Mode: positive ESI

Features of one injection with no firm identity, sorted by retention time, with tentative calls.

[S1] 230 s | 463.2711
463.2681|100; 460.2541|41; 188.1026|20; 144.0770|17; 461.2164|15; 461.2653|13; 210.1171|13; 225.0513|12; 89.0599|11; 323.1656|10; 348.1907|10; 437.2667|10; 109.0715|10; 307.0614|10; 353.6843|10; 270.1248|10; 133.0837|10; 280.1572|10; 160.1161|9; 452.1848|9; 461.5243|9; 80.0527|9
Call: Tentative composition C21H44NaO7S+. Another ion of the same compound would help confirm this.

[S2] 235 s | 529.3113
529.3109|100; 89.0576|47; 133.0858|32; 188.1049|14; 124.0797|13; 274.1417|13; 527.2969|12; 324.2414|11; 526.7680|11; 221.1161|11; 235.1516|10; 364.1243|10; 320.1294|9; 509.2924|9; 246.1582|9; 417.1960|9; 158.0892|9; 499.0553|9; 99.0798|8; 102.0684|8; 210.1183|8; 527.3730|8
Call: Tentative composition C29H46NaO7+. Another ion of the same compound would help confirm this.

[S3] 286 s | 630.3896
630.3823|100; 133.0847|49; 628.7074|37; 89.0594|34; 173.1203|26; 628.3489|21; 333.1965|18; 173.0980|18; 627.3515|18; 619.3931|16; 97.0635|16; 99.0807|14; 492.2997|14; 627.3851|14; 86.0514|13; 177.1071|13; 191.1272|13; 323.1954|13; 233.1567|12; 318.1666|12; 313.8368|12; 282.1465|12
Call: Fragments with one fitting formula: 99.0807 C6H11O+, 89.0594 C4H9O2+.

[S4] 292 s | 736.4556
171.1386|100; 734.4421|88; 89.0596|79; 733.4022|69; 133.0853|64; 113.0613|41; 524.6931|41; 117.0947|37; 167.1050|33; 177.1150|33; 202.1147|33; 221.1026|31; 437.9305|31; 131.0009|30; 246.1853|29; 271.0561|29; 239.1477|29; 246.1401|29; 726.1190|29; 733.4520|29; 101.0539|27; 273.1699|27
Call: Fragments with one fitting formula: 89.0596 C4H9O2+.

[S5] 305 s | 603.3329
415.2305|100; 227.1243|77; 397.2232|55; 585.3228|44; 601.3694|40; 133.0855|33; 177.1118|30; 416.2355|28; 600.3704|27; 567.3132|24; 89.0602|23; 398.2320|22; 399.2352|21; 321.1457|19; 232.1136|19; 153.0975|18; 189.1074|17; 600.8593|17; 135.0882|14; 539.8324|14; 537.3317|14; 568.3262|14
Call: Precursor loses H2O to 585.3228. Fragments with one fitting formula: 133.0855 C6H13O3+, 89.0602 C4H9O2+.
